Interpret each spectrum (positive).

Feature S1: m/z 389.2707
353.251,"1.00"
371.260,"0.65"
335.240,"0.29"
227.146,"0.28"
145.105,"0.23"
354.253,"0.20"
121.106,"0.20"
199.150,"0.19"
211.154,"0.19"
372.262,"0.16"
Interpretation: The ion is C24H37O4+. A better scan would help confirm this. Retention 4.8 min.

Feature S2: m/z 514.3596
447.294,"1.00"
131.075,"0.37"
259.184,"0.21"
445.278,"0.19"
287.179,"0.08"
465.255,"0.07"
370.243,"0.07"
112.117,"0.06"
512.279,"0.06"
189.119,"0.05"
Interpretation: Best ion formula, uncertain: C24H52NO10+. A better scan would help confirm this. (p = 0.75). Retention 5.3 min.
Peak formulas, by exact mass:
  370.243 = C16H36NO8+ (loss of C8H16O2)
  447.294 = C23H43O8+ (loss of CH9NO2)

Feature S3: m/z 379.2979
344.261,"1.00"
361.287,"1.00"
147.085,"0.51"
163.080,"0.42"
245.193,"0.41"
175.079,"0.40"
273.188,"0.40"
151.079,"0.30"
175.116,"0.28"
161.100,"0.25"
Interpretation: Best ion formula, uncertain: C22H39N2O3+. Some main peaks are unassigned, so the spectrum may be mixed. Retention 5.1 min.

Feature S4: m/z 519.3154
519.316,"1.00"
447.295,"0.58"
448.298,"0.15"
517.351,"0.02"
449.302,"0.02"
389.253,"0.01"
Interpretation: Likely formula C24H48O10 ([M+Na]+, ion C24H48NaO10+). (p = 0.85). Retention 5.2 min.
Candidates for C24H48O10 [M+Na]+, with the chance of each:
  CC(O)COC(C)COC(C)COC(C)COC(C)COC(C)COC(C)COCCC(=O)O, p=0.22
  CC(O)COC(C)COC(C)COC(C)COC(C)COC(C)COC(C)COC(C)C(=O)O (in silico), p=0.04
  CCCCCCCOCCOCCOCCOCCOCCOCCOCCOCCC(=O)O, p=0.03
  CC(CO)OCC(C)OCC(C)OCC(C)OCC(C)OCC(C)OCC(C)OCCC(=O)O (in silico), p=0.03
  other, p=0.68

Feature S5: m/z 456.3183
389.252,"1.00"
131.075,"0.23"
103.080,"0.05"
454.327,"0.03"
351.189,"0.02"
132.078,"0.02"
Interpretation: Best ion formula, uncertain: C21H46NO9+. A better scan would help confirm this. (p = 0.75). Retention 4.8 min.

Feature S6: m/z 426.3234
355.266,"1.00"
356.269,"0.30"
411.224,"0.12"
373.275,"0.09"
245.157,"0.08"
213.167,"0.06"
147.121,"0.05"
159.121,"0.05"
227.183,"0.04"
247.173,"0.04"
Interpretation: [M+NH4]+ of C24H40O5; probably cholic acid, CC(CCC(=O)O)C1CCC2C3C(O)CC4CC(O)CCC4(C)C3CC(O)C12C or a near isomer. A better scan would help confirm this. (p = 0.72). Retention 5.5 min.
Peak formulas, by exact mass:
  213.167 = C16H21+
  355.266 = C24H35O2+ (loss of H9NO3)
  373.275 = C24H37O3+ (loss of 2 H2O + NH3)
Candidates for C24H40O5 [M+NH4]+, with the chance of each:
  cholic acid, CC(CCC(=O)O)C1CCC2C3C(O)CC4CC(O)CCC4(C)C3CC(O)C12C, p=0.10
  1,3,12-Trihydroxycholan-24-oic acid, CC(CCC(=O)O)C1CCC2C3CCC4CC(O)CC(O)C4(C)C3CC(O)C12C, p=0.05
  CC(CCC(=O)O)C1CC(O)C2C3CCC4CC(O)CCC4(C)C3C(O)CC12C, p=0.03
  other, p=0.82

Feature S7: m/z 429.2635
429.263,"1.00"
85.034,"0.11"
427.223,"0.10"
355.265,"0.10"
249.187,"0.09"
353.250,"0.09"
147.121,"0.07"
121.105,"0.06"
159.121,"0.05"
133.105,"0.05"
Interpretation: Best ion formula, uncertain: C24H38NaO5+. Retention 5.1 min.

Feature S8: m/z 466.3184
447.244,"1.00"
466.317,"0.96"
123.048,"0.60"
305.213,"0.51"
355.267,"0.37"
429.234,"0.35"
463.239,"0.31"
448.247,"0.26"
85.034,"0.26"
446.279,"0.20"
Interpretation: Best ion formula, uncertain: C26H44NO6+. A better scan would help confirm this. Some main peaks are unassigned, so the spectrum may be mixed. Retention 5.3 min.

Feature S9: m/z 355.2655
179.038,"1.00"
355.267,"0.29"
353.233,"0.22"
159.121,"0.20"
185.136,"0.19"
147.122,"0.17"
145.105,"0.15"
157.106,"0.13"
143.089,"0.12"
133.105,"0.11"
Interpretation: Likely formula C24H38O4 ([M+H-2H2O]+, ion C24H35O2+). Some main peaks are unassigned, so the spectrum may be mixed. Retention 5.2 min.

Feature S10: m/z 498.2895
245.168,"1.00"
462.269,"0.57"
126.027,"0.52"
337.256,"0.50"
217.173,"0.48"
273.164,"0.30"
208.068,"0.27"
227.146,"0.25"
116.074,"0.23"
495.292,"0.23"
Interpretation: Best ion formula, uncertain: C26H44NO6S+. Retention 4.6 min.

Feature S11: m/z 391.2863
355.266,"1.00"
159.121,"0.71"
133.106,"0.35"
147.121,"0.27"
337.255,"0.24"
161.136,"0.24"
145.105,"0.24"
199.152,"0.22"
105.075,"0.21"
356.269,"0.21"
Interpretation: The ion is C24H39O4+. A better scan would help confirm this. Some main peaks are unassigned, so the spectrum may be mixed. Retention 5.2 min.

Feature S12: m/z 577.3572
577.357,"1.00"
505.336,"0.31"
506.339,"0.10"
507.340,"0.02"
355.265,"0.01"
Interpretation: Likely formula C27H54O11 ([M+Na]+, ion C27H54NaO11+). Class: Organooxygen compounds. Another ion of the same compound would help confirm this. (p = 0.81). Retention 5.5 min.

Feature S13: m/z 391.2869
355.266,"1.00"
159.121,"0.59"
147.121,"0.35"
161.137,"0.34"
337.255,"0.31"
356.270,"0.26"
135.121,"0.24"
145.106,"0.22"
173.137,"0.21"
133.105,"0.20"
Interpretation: The ion is C24H39O4+. A better scan would help confirm this. Some main peaks are unassigned, so the spectrum may be mixed. Retention 5.1 min.

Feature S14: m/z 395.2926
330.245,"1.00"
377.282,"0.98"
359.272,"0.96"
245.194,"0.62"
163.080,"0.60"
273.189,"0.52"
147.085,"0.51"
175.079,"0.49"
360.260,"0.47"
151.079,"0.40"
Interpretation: The ion is C22H39N2O4+. A better scan would help confirm this. Some main peaks are unassigned, so the spectrum may be mixed. Retention 5.0 min.

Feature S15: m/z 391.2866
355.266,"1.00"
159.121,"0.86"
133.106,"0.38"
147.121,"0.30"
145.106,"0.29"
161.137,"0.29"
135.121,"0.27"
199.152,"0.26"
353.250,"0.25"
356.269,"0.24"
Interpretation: The ion is C24H39O4+. A better scan would help confirm this. Some main peaks are unassigned, so the spectrum may be mixed. Retention 5.2 min.

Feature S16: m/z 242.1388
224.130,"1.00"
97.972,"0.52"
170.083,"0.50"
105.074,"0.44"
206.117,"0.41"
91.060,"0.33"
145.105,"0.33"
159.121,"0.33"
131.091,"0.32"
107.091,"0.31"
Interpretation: Best ion formula, uncertain: C12H20NO4+. A better scan would help confirm this. Some main peaks are unassigned, so the spectrum may be mixed. Retention 5.4 min.

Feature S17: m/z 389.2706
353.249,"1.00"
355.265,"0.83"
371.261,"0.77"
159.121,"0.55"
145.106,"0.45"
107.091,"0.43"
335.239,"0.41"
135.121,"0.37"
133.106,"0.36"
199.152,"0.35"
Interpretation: The ion is C24H37O4+. A better scan would help confirm this. Some main peaks are unassigned, so the spectrum may be mixed. Retention 4.8 min.

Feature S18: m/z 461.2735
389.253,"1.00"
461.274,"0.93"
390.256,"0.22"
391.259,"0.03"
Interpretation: Likely formula C21H42O9 ([M+Na]+, ion C21H42NaO9+). (p = 0.78). Retention 4.8 min.
Candidates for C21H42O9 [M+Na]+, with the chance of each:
  CC(O)COC(C)COC(C)COC(C)COC(C)COC(C)COCCC(=O)O, p=0.24
  CC(O)COC(C)COC(C)COC(C)COC(C)COC(C)COC(C)C(=O)O (in silico), p=0.11
  other, p=0.65

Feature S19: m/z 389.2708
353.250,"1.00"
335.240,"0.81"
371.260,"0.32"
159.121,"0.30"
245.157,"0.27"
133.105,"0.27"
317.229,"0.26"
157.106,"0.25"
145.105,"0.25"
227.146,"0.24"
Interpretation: The ion is C24H37O4+. Retention 5.1 min.

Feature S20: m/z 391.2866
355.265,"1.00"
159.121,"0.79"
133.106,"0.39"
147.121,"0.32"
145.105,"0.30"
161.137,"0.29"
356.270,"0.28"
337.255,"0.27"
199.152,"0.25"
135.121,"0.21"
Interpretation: The ion is C24H39O4+. A better scan would help confirm this. Some main peaks are unassigned, so the spectrum may be mixed. Retention 5.2 min.

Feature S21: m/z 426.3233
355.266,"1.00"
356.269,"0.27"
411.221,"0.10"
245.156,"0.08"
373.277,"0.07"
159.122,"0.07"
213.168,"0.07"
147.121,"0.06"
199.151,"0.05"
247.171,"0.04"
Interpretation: [M+NH4]+ of C24H40O5; probably cholic acid, CC(CCC(=O)O)C1CCC2C3C(O)CC4CC(O)CCC4(C)C3CC(O)C12C or a near isomer. Class: Steroids and steroid derivatives. A better scan would help confirm this. (p = 0.72). Retention 5.5 min.
Peak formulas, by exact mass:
  355.266 = C24H35O2+ (loss of H9NO3)
  373.277 = C24H37O3+ (loss of 2 H2O + NH3)
Candidates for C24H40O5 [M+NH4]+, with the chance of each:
  cholic acid, CC(CCC(=O)O)C1CCC2C3C(O)CC4CC(O)CCC4(C)C3CC(O)C12C, p=0.10
  1,3,12-Trihydroxycholan-24-oic acid, CC(CCC(=O)O)C1CCC2C3CCC4CC(O)CC(O)C4(C)C3CC(O)C12C, p=0.05
  CC(CCC(=O)O)C1CC(O)C2C3CCC4CC(O)CCC4(C)C3C(O)CC12C, p=0.03
  other, p=0.82

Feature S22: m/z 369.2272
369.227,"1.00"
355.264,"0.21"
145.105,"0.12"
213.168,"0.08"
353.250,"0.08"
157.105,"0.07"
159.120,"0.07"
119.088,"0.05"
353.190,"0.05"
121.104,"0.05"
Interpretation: The ion is C18H34NaO6+. Another ion of the same compound would help confirm this. Retention 4.8 min.

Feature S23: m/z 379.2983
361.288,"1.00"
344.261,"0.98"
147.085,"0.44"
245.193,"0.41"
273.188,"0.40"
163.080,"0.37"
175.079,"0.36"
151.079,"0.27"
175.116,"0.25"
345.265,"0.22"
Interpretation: Best ion formula, uncertain: C22H39N2O3+. A better scan would help confirm this. Some main peaks are unassigned, so the spectrum may be mixed. Retention 5.1 min.

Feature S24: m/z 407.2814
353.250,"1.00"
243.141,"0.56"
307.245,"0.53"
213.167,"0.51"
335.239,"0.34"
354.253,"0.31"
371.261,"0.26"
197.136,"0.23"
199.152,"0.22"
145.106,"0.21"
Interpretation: Best ion formula, uncertain: C24H39O5+. A better scan would help confirm this. Retention 5.1 min.

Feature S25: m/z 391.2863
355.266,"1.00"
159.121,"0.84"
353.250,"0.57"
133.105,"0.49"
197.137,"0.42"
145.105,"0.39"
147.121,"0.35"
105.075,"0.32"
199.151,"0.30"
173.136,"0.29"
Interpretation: The ion is C24H39O4+. A better scan would help confirm this. Some main peaks are unassigned, so the spectrum may be mixed. Retention 5.3 min.

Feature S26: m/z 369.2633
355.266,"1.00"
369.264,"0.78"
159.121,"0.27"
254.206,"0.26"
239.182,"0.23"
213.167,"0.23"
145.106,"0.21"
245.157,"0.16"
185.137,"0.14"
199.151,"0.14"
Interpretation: Best ion formula, uncertain: C21H37O5+. Another ion of the same compound would help confirm this. Some main peaks are unassigned, so the spectrum may be mixed. Retention 5.5 min.

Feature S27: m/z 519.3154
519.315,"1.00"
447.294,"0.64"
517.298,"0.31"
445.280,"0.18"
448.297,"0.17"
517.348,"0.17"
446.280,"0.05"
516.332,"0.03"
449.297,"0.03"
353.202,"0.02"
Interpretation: Best ion formula, uncertain: C24H48NaO10+. A better scan would help confirm this. (p = 0.67). Retention 5.3 min.
Candidates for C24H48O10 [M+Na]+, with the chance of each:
  CC(O)COC(C)COC(C)COC(C)COC(C)COC(C)COC(C)COCCC(=O)O, p=0.14
  other, p=0.86

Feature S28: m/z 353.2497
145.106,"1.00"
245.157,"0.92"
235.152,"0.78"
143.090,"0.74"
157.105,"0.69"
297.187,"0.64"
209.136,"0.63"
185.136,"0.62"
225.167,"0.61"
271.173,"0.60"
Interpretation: Best ion formula, uncertain: C24H33O2+. A better scan would help confirm this. Some main peaks are unassigned, so the spectrum may be mixed. Retention 5.1 min.

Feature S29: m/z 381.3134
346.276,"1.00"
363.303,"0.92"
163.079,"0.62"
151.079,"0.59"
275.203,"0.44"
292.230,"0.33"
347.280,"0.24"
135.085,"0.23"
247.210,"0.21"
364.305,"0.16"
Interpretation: Best ion formula, uncertain: C22H41N2O3+. A better scan would help confirm this. Some main peaks are unassigned, so the spectrum may be mixed. Retention 5.3 min.

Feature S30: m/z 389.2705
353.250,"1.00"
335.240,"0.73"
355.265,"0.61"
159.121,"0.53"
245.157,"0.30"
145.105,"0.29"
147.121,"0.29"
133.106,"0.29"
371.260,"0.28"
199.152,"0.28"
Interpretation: Tentatively CC(CCC(=O)O)C1CCC2C3C(=O)C(O)C4CC(O)CCC4(C)C3CCC12C or a related isomer (C24H38O5, [M+H-H2O]+). Some main peaks are unassigned, so the spectrum may be mixed. Retention 5.1 min.

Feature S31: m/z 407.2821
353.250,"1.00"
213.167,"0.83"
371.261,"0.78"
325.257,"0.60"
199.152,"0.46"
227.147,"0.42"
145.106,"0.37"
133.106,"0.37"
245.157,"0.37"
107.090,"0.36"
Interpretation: The ion is C24H39O5+. A better scan would help confirm this. Retention 4.7 min.

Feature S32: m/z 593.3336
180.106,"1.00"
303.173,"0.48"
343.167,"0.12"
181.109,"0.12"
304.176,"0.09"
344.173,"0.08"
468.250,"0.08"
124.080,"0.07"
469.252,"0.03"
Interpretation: The ion is C33H45N4O6+. Retention 5.6 min.

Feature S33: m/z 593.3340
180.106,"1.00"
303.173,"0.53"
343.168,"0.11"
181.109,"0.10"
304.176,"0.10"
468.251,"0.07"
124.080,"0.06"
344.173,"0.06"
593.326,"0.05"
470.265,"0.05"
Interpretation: The ion is C33H45N4O6+. Retention 5.5 min.

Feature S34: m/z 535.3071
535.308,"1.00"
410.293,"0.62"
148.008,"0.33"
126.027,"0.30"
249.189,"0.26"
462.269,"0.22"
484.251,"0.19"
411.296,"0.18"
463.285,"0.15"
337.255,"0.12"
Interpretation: Best ion formula, uncertain: C25H47N2O8S+. (p = 0.64). Retention 4.7 min.
Peak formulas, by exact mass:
  148.008 = C4H6NO3S+
  249.189 = C13H29O2S+
  535.308 = C25H47N2O8S+ precursor
Candidates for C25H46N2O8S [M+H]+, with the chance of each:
  C[N+](C)(C)CC(CC(=O)[O-])OC(=O)CCCCCCCC=CCCCCCC(=O)NCCS(=O)(=O)O (in silico), p=0.22
  other, p=0.78

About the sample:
Species: Mus musculus
Instrument: impact
Preparation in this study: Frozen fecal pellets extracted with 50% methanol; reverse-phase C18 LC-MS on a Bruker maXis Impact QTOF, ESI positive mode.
Time: day 35 post-infection
Material: feces
Health: healthy
Treatment: uninfected control
Latitude and longitude as deposited: 32.84 N, 117.26 W
Method: LC-MS C18 positive ESI, maXis Impact
Extract: 50% methanol
Infection phase: post
Keywords: Chagas, fecal, Trypanosoma cruzi
Accession: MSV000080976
